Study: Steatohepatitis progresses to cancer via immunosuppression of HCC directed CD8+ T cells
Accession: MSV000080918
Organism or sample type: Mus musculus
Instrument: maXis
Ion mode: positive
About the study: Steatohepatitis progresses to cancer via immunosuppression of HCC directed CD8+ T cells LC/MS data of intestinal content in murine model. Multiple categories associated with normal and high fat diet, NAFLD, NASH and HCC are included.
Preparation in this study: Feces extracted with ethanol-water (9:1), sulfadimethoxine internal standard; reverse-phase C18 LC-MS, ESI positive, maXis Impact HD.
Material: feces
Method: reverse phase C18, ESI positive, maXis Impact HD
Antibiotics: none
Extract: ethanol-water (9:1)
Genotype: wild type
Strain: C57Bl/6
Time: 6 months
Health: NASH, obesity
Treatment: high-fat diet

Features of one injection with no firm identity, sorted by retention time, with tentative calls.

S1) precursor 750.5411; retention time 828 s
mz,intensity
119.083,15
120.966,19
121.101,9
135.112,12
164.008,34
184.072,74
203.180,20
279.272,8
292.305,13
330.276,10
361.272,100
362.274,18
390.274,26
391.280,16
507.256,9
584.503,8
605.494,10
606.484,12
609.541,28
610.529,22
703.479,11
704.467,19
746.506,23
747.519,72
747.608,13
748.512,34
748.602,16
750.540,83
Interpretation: Composition C43H77NO7P+; not identified further.

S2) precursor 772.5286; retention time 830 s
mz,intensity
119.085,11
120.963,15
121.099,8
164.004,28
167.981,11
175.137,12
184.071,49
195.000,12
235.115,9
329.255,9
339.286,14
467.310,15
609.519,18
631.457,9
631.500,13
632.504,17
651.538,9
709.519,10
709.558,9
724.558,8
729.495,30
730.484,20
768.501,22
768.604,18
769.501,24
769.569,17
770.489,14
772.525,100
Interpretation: Best ion formula, uncertain: C45H75NO7P+. A better scan would help confirm this.

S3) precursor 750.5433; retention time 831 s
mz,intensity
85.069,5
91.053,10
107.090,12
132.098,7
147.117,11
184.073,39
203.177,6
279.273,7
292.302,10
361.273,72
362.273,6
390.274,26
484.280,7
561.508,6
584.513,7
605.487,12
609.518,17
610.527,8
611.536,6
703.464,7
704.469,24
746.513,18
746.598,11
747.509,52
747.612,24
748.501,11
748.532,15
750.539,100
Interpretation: Composition C43H77NO7P+; not identified further.

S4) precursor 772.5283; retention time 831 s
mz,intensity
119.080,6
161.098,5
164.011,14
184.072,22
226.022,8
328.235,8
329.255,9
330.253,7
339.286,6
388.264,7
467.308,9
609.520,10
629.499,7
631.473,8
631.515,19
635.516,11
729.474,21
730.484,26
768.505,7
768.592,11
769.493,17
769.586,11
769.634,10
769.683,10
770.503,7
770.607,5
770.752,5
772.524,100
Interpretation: Best ion formula, uncertain: C45H75NO7P+. A better scan would help confirm this.

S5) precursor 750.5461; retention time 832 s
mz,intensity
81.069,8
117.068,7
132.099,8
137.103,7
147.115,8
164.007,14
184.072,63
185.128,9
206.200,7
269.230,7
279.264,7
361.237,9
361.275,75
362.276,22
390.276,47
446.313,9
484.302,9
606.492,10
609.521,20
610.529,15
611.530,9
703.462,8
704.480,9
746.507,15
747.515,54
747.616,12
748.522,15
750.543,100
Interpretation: Composition C43H77NO7P+; not identified further. A better scan would help confirm this.
Peaks:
  m/z 81.069 C6H9+
  m/z 117.068 C9H9+
  m/z 184.072 C5H15NO4P+
  m/z 361.237 C22H33O4+
  m/z 609.521 C41H69O3+
  m/z 610.529 C37H73NO3P+
  m/z 750.543 C43H77NO7P+ (precursor)

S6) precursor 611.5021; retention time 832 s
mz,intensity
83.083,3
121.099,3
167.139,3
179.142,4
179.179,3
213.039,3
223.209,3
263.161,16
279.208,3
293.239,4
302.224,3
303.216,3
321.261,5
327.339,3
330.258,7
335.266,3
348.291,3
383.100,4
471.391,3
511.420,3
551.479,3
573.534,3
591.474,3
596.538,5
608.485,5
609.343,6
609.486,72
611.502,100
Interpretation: Best ion formula, uncertain: C40H67O4+. A better scan would help confirm this.

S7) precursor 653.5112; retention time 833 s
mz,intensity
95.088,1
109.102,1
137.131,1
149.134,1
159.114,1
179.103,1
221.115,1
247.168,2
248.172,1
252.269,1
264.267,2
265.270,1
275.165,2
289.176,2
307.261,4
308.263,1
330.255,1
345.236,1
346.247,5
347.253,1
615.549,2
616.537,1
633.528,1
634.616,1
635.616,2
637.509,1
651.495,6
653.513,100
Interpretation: Best ion formula, uncertain: C42H69O5+. This spectrum alone may not be enough to confirm it.

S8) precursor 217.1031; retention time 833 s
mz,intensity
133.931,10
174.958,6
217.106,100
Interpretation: Reads as inorganic or metal-containing ion. A better scan would help confirm this.

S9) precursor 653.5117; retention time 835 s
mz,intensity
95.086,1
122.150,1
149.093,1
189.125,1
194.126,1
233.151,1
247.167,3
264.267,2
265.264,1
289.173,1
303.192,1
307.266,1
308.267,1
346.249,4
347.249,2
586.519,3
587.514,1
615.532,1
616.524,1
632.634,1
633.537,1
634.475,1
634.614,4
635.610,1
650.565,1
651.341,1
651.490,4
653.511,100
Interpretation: Best ion formula, uncertain: C40H70NaO5+. This ion alone may not settle the call.

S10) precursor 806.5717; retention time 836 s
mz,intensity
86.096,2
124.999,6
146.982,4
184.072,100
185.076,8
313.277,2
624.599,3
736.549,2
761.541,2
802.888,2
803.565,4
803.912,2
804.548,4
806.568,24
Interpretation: Likely the lipid PC 38:6 (C46H80NO8P, [M+H]+).
Peaks:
  m/z 124.999 C2H6O4P+
  m/z 184.072 C5H15NO4P+
  m/z 806.568 C46H81NO8P+ (precursor)

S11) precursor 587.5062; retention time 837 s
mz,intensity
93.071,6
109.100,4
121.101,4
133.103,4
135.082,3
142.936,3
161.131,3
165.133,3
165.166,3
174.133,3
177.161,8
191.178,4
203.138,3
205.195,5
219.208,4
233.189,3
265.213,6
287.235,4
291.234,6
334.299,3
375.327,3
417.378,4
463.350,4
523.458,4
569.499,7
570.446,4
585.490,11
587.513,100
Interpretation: Low-mass fragments fit 161.131 C12H17+, 121.101 C9H13+, 109.100 C8H13+. No confident formula. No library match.

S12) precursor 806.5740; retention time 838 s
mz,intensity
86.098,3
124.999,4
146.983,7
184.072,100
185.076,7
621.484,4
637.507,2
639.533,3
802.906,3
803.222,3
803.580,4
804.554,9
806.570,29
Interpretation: Ion C46H81NO8P+, likely [M+H]+ of C46H80NO8P; structure open. Likely class: Glycerophospholipids.
Peaks:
  m/z 124.999 C2H6O4P+
  m/z 146.983 C4H4O4P+
  m/z 184.072 C5H15NO4P+
  m/z 806.570 C46H81NO8P+ (precursor)

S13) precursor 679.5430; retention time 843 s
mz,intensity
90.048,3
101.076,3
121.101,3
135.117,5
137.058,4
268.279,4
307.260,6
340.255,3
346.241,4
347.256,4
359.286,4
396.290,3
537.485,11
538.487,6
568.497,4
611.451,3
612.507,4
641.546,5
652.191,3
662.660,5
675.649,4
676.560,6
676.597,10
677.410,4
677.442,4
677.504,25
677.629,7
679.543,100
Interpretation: Low-mass fragments fit 135.117 C10H15+, 121.101 C9H13+. No confident formula. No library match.

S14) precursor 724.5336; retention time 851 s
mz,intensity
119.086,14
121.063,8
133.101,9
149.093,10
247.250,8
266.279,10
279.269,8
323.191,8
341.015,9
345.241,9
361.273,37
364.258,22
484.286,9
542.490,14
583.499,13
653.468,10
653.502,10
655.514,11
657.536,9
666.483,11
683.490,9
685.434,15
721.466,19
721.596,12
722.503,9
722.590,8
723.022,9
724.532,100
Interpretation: Low-mass fragments fit 133.101 C10H13+, 119.086 C9H11+. No confident formula. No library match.

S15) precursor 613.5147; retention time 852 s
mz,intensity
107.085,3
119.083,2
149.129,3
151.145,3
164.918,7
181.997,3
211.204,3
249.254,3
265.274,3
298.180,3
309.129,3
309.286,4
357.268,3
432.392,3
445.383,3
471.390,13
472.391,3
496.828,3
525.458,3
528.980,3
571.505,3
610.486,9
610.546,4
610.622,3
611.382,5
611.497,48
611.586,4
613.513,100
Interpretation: Best ion formula, uncertain: C40H69O4+. A better scan would help confirm this.

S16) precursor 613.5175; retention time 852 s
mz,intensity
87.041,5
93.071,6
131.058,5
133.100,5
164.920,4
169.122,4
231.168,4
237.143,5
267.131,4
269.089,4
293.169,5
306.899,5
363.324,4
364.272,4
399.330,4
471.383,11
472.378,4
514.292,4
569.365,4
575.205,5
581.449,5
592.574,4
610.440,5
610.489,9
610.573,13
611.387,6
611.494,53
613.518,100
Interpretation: Best ion formula, uncertain: C40H69O4+.

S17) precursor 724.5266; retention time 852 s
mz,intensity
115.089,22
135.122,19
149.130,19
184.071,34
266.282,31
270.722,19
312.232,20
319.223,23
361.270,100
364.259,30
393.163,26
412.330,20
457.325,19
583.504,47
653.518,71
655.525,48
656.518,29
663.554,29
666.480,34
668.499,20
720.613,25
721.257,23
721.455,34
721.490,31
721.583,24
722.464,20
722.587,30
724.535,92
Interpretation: Losses from the precursor: C2H8NO4P to 583.504. Formula candidates: C41H75NO7P+, score 0.50. The first would be C41H74NO7P as [M+H]+. Under C41H75NO7P+: assigned ions: 668.499 C38H71NO6P+, 666.480 C38H69NO6P+, 583.504 C39H67O3+, 457.325 C22H50O7P+, 361.270 C23H37O3+, 319.223 C20H31O3+, 312.232 C21H30NO+, 266.282 C18H36N+. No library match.

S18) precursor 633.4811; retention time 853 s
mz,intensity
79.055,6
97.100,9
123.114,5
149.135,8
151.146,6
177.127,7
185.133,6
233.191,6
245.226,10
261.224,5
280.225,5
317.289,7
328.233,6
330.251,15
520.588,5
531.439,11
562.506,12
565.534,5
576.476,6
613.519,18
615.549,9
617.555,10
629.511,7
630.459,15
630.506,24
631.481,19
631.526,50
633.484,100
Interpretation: Low-mass fragments fit 97.100 C7H13+, 79.055 C6H7+. No confident formula. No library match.

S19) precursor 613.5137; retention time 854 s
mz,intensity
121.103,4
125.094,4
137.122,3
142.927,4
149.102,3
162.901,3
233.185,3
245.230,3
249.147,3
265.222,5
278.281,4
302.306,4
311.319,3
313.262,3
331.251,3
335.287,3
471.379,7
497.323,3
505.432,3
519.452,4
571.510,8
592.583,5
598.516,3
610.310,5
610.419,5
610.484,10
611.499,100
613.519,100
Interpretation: Best ion formula, uncertain: C40H69O4+. A better scan would help confirm this.
